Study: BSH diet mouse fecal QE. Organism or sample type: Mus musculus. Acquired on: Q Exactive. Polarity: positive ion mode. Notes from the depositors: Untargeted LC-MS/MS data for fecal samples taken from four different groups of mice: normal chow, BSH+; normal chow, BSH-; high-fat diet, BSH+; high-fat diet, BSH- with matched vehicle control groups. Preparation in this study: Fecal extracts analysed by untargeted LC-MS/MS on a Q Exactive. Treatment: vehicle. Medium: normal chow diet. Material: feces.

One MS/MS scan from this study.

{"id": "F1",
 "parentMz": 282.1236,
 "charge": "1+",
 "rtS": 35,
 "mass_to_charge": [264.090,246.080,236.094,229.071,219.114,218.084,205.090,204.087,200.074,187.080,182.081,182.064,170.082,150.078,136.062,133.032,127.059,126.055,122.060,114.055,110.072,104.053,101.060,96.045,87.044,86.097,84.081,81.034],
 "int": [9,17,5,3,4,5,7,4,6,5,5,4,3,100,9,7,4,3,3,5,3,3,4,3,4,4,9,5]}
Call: Low-mass fragments fit 150.078 C6H8N5+, 136.062 C5H6N5+, 114.055 C5H8NO2+, 84.081 C5H10N+. No confident formula. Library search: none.
